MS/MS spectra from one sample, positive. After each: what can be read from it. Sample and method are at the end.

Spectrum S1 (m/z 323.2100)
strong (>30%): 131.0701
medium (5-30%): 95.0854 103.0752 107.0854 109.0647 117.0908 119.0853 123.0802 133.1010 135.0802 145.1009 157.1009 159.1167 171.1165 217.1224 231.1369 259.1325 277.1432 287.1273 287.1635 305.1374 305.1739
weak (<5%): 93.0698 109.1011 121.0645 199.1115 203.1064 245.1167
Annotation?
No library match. Formula: undetermined. Small ions: 171.1165 C13H15+, 157.1009 C12H13+, 131.0701 C6H11O3+, 119.0853 C9H11+, 117.0908 C6H13O2+, 109.0647 C7H9O+, 107.0854 C8H11+, 103.0752 C5H11O2+, 95.0854 C7H11+. RT = 328 s

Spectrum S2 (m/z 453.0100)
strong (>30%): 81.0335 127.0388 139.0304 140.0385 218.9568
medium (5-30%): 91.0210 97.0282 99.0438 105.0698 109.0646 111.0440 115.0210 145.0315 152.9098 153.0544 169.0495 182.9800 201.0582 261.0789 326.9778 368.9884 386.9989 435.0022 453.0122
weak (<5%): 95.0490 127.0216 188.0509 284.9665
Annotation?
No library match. Formula: undetermined. Small ions: 169.0495 C8H9O4+, 153.0544 C8H9O3+, 127.0388 C6H7O3+, 111.0440 C6H7O2+, 109.0646 C7H9O+, 105.0698 C8H9+, 99.0438 C5H7O2+, 97.0282 C5H5O2+, 81.0335 C5H5O+. RT = 328 s

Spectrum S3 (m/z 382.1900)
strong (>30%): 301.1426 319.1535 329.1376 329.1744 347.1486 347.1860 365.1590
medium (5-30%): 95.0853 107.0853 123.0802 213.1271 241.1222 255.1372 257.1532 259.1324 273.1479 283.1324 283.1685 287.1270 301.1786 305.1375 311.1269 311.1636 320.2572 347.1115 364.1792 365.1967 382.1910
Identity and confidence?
Reads as metal adduct ion. Confidence 0.83. RT = 330 s

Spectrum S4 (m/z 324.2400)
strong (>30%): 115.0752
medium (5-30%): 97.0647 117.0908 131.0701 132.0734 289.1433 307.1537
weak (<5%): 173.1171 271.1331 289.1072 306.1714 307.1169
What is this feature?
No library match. Formula: undetermined. Small ions: 117.0908 C6H13O2+, 115.0752 C6H11O2+, 97.0647 C6H9O+. RT = 331 s

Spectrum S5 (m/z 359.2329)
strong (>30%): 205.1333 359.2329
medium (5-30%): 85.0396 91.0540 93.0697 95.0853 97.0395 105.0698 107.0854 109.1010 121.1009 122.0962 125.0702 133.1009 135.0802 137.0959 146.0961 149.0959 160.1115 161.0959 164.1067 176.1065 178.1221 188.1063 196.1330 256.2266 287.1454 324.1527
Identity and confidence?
Ion C21H31N2O3+, likely [M+H]+ of C21H30N2O3; structure open. Confidence 0.82. RT = 331 s.
Annotated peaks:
- 85.0396: C3H5N2O+
- 91.0540: C7H7+
- 93.0697: C7H9+
- 95.0853: C7H11+
- 97.0395: C4H5N2O+
- 105.0698: C8H9+
- 107.0854: C8H11+
- 109.1010: C8H13+
- 122.0962: C8H12N+
- 125.0702: C6H9N2O+
- 137.0959: C9H13O+
- 146.0961: C10H12N+
- 149.0959: C10H13O+
- 160.1115: C11H14N+ loss of C10H17NO3
- 161.0959: C11H13O+ loss of C10H18N2O2
- 164.1067: C10H14NO+ loss of C11H17NO2
- 176.1065: C11H14NO+ loss of C10H17NO2
- 178.1221: C11H16NO+ loss of C10H15NO2
- 188.1063: C12H14NO+ loss of C9H17NO2
- 196.1330: C11H18NO2+ loss of C10H13NO
- 205.1333: C12H17N2O+ loss of C9H14O2
- 359.2329: C21H31N2O3+ (precursor)

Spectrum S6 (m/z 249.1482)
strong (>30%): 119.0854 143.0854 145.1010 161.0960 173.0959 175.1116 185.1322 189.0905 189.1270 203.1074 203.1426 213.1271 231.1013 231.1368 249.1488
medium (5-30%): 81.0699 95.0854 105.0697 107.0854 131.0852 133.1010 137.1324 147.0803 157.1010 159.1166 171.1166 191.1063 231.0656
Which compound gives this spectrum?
Ion C15H21O3+, likely [M+H]+ of C15H20O3; structure open. Confidence 0.81. RT = 332 s.
Annotated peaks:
- 81.0699: C6H9+ loss of C9H12O3
- 95.0854: C7H11+ loss of C8H10O3
- 105.0697: C8H9+ loss of C7H12O3
- 107.0854: C8H11+ loss of C7H10O3
- 119.0854: C9H11+ loss of C6H10O3
- 131.0852: C10H11+ loss of C5H10O3
- 137.1324: C10H17+ loss of C5H4O3
- 143.0854: C11H11+ loss of C4H10O3
- 147.0803: C10H11O+ loss of C5H10O2
- 157.1010: C12H13+ loss of C3H8O3
- 161.0960: C11H13O+ loss of C4H8O2
- 171.1166: C13H15+ loss of C2H6O3
- 173.0959: C12H13O+ loss of C3H8O2
- 175.1116: C12H15O+ loss of C3H6O2
- 185.1322: C14H17+ loss of CH2O2 + H2O
- 189.0905: C12H13O2+ loss of C3H8O
- 189.1270: C13H17O+ loss of C2H4O2
- 191.1063: C12H15O2+ loss of C3H6O
- 203.1426: C14H19O+ loss of CH2O2
- 213.1271: C15H17O+ loss of 2 H2O
- 231.1368: C15H19O2+ loss of H2O
- 249.1488: C15H21O3+ (precursor)

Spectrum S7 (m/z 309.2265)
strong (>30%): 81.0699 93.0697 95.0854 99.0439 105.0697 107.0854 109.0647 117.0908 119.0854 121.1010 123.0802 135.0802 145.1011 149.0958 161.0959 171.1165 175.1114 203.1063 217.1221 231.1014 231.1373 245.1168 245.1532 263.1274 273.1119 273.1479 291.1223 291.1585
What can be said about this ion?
The ion is C15H33O6+. A better scan would help confirm this. RT = 332 s

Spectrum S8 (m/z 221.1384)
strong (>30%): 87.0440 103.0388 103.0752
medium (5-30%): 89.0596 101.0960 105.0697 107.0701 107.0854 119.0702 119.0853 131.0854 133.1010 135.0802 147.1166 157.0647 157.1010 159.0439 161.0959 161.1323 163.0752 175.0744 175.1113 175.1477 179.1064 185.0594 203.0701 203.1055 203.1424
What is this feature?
Ion C10H21O5+, likely [M+H]+ of C10H20O5; structure open. Confidence 0.78. RT = 332 s.
Annotated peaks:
- 87.0440: C4H7O2+ loss of C6H14O3
- 89.0596: C4H9O2+ loss of C6H12O3
- 101.0960: C6H13O+ loss of C4H8O4
- 103.0388: C4H7O3+ loss of C6H14O2
- 103.0752: C5H11O2+ loss of C5H10O3
- 105.0697: C8H9+ loss of C2H12O5
- 107.0701: C4H11O3+ loss of C6H10O2
- 107.0854: C8H11+ loss of C2H10O5
- 119.0702: C5H11O3+ loss of C5H10O2
- 119.0853: C9H11+ loss of CH10O5
- 131.0854: C10H11+ loss of H10O5

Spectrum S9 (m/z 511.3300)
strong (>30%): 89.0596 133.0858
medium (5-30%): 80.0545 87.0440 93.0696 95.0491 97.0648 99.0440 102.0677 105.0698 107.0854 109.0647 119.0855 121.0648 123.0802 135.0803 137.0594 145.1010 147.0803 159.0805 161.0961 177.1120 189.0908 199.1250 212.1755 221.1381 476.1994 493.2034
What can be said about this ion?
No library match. Formula: undetermined. Small ions: 137.0594 C8H9O2+, 121.0648 C8H9O+, 119.0855 C9H11+, 109.0647 C7H9O+, 107.0854 C8H11+, 105.0698 C8H9+, 99.0440 C5H7O2+, 97.0648 C6H9O+, 95.0491 C6H7O+, 93.0696 C7H9+, 89.0596 C4H9O2+, 87.0440 C4H7O2+. Often a marker: 89.0596 (polyethylene glycol unit); isomers are possible. RT = 333 s

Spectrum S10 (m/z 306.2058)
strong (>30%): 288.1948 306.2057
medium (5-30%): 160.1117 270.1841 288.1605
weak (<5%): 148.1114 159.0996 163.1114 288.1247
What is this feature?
Ion C18H28NO3+, likely [M+H]+ of C18H27NO3; structure open. Confidence 0.86. RT = 336 s.
Annotated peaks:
- 148.1114: C10H14N+ loss of C8H14O3
- 160.1117: C11H14N+ loss of C7H14O3
- 163.1114: C11H15O+ loss of C7H13NO2
- 270.1841: C18H24NO+ loss of 2 H2O
- 288.1948: C18H26NO2+ loss of H2O
- 306.2057: C18H28NO3+ (precursor)

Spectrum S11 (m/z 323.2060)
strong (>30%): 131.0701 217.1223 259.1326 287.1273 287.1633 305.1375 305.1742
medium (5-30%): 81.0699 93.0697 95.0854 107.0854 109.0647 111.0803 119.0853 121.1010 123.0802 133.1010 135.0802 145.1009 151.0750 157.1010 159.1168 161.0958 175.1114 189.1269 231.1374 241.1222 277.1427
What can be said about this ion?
Ion formula probably C15H31O7+. Confidence 0.59. RT = 340 s.
Annotated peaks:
- 81.0699: C6H9+
- 93.0697: C7H9+
- 95.0854: C7H11+
- 107.0854: C8H11+
- 109.0647: C7H9O+
- 111.0803: C7H11O+
- 119.0853: C9H11+
- 131.0701: C6H11O3+ loss of C9H20O4
- 151.0750: C9H11O2+ loss of C6H20O5
- 157.1010: C12H13+ loss of C3H18O7
- 161.0958: C11H13O+ loss of C4H18O6
- 175.1114: C12H15O+ loss of C3H16O6
- 189.1269: C13H17O+ loss of C2H14O6

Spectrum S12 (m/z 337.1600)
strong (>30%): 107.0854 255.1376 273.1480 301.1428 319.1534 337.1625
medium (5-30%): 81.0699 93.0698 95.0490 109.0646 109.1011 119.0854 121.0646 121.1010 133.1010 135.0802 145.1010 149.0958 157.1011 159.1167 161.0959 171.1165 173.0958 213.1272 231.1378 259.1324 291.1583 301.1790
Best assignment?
Likely calcium adduct ion: CaC13H31NO4S+. Confidence 0.57. RT = 341 s

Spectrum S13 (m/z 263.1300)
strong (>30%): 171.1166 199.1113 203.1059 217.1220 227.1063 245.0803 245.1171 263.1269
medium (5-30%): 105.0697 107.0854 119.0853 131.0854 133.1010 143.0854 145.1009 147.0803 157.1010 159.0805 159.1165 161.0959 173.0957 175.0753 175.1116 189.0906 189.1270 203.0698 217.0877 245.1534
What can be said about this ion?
Ion formula probably C15H19O4+. Confidence 0.80. RT = 342 s.
Annotated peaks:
- 105.0697: C8H9+ loss of C7H10O4
- 107.0854: C8H11+ loss of C7H8O4
- 119.0853: C9H11+ loss of C6H8O4
- 131.0854: C10H11+ loss of C5H8O4
- 143.0854: C11H11+ loss of C4H8O4
- 147.0803: C10H11O+ loss of C5H8O3
- 157.1010: C12H13+ loss of C3H6O4
- 159.0805: C11H11O+ loss of C4H8O3
- 161.0959: C11H13O+ loss of C4H6O3
- 171.1166: C13H15+ loss of C2H4O4
- 173.0957: C12H13O+ loss of C3H6O3
- 175.0753: C11H11O2+ loss of C4H8O2
- 175.1116: C12H15O+ loss of C3H4O3
- 189.0906: C12H13O2+ loss of C3H6O2
- 189.1270: C13H17O+ loss of C2H2O3
- 199.1113: C14H15O+ loss of CH2O2 + H2O
- 203.0698: C12H11O3+ loss of C3H8O
- 203.1059: C13H15O2+ loss of C2H4O2
- 217.1220: C14H17O2+ loss of CH2O2
- 227.1063: C15H15O2+ loss of 2 H2O
- 245.1171: C15H17O3+ loss of H2O
- 263.1269: C15H19O4+ (precursor)

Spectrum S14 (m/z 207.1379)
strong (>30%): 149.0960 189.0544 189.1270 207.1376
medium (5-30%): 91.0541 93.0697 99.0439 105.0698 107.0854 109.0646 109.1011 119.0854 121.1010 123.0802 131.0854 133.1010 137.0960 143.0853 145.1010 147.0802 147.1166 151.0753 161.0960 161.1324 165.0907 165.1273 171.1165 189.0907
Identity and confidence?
Ion C13H19O2+, likely [M+H]+ of C13H18O2; structure open. Confidence 0.78. RT = 346 s.
Structure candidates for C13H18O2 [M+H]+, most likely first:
- 4-Oxo-b-ionone, CC(=O)C=CC1=C(C)C(=O)CCC1(C)C 0.07
- CC1=CCC2(O1)C(C)=CC(=O)CC2(C)C 0.06
- 3,5,5-trimethyl-4-[(E)-3-oxobut-1-enyl]cyclohex-3-en-1-one, CC(=O)C=CC1=C(C)CC(=O)CC1(C)C 0.05
- not listed 0.82
Annotated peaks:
- 91.0541: C7H7+ loss of C6H12O2
- 93.0697: C7H9+ loss of C6H10O2
- 99.0439: C5H7O2+ loss of C8H12
- 105.0698: C8H9+ loss of C5H10O2
- 107.0854: C8H11+ loss of C5H8O2
- 109.0646: C7H9O+ loss of C6H10O
- 109.1011: C8H13+ loss of C5H6O2
- 119.0854: C9H11+ loss of C4H8O2
- 131.0854: C10H11+ loss of C3H8O2
- 137.0960: C9H13O+ loss of C4H6O
- 143.0853: C11H11+ loss of C2H8O2
- 147.0802: C10H11O+ loss of C3H8O
- 147.1166: C11H15+ loss of C2H4O2
- 149.0960: C10H13O+ loss of C3H6O
- 151.0753: C9H11O2+ loss of C4H8
- 161.0960: C11H13O+ loss of C2H6O
- 161.1324: C12H17+ loss of CH2O2
- 165.0907: C10H13O2+ loss of C3H6
- 165.1273: C11H17O+ loss of C2H2O
- 171.1165: C13H15+ loss of 2 H2O
- 189.1270: C13H17O+ loss of H2O
- 207.1376: C13H19O2+ (precursor)

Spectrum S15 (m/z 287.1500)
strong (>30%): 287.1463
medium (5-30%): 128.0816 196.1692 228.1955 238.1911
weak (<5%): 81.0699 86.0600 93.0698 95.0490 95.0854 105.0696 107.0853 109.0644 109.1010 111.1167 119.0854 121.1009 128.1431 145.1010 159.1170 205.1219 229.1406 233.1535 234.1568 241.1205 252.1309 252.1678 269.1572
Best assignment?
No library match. Formula: undetermined. Small ions: 128.1431 C8H18N+, 128.0816 C5H10N3O+, 119.0854 C9H11+, 111.1167 C8H15+, 109.0644 C7H9O+, 107.0853 C8H11+, 95.0854 C7H11+, 93.0698 C7H9+, 86.0600 C4H8NO+, 81.0699 C6H9+. RT = 347 s

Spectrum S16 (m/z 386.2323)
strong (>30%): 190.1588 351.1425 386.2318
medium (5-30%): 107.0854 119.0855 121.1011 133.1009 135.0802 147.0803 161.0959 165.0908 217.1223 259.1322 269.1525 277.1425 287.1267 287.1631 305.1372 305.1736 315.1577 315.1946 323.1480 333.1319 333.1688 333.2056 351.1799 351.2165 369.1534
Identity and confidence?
Ion formula probably C23H32NO4+. This ion alone may not settle the call. Confidence 0.73. RT = 348 s.
Annotated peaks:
- 107.0854: C8H11+
- 119.0855: C9H11+
- 147.0803: C10H11O+
- 161.0959: C11H13O+
- 165.0908: C10H13O2+
- 190.1588: C13H20N+ loss of C10H12O4
- 217.1223: C14H17O2+ loss of C9H15NO2
- 259.1322: C16H19O3+ loss of C7H13NO
- 269.1525: C18H21O2+ loss of C5H11NO2
- 277.1425: C16H21O4+ loss of C7H11N
- 287.1267: C17H19O4+ loss of C6H13N
- 287.1631: C18H23O3+ loss of C5H9NO
- 305.1736: C18H25O4+ loss of C5H7N
- 315.1577: C19H23O4+ loss of C4H9N
- 315.1946: C20H27O3+ loss of C3H5NO
- 333.2056: C20H29O4+ loss of C3H3N
- 386.2318: C23H32NO4+ (precursor)

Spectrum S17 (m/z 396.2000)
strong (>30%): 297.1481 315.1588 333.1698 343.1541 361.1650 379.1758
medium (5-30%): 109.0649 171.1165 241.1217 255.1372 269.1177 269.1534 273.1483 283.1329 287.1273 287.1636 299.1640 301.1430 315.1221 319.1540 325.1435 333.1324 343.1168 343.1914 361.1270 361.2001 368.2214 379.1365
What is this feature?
Ion C20H30NO7+, likely [M+NH4]+ of C20H26O7; structure open. Confidence 0.97. RT = 348 s.
Annotated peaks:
- 109.0649: C7H9O+
- 171.1165: C13H15+
- 255.1372: C17H19O2+ loss of C3H11NO5
- 269.1177: C17H17O3+ loss of C3H13NO4
- 269.1534: C18H21O2+ loss of C2H9NO5
- 273.1483: C17H21O3+ loss of C3H9NO4
- 283.1329: C18H19O3+ loss of C2H11NO4
- 287.1273: C17H19O4+ loss of C3H11NO3
- 287.1636: C18H23O3+ loss of C2H7NO4
- 297.1481: C19H21O3+ loss of CH9NO4
- 299.1640: C19H23O3+ loss of CH7NO4
- 301.1430: C18H21O4+ loss of C2H9NO3
- 315.1221: C18H19O5+ loss of C2H11NO2
- 315.1588: C19H23O4+ loss of CH7NO3
- 319.1540: C18H23O5+ loss of C2H7NO2
- 325.1435: C20H21O4+ loss of H9NO3
- 333.1324: C18H21O6+ loss of C2H9NO
- 333.1698: C19H25O5+ loss of CH5NO2
- 343.1541: C20H23O5+ loss of 2 H2O + NH3

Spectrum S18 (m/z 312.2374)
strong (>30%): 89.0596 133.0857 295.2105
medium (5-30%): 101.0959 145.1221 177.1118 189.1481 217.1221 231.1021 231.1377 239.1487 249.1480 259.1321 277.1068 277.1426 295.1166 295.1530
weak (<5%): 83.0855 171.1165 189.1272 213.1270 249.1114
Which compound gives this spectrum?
Tentatively 2-[2-[2-[2-(2-butoxyethoxy)ethoxy]ethoxy]ethoxy]ethanol, CCCCOCCOCCOCCOCCOCCO (C14H30O6, [M+NH4]+). Class: Organooxygen compounds. Confidence 0.63. RT = 349 s.
Structure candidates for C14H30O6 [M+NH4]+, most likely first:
- 2-[2-[2-[2-(2-butoxyethoxy)ethoxy]ethoxy]ethoxy]ethanol, CCCCOCCOCCOCCOCCOCCO 0.63
- not listed 0.37
Annotated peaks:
- 83.0855: C6H11+
- 89.0596: C4H9O2+
- 101.0959: C6H13O+
- 145.1221: C8H17O2+ loss of C6H17NO4
- 171.1165: C13H15+ loss of CH19NO6
- 239.1487: C10H23O6+ loss of C4H11N
- 295.2105: C14H31O6+ loss of NH3

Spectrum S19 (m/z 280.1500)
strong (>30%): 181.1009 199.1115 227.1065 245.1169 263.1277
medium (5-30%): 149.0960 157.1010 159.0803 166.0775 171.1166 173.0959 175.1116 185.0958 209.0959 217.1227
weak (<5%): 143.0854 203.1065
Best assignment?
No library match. Formula: undetermined. RT = 351 s
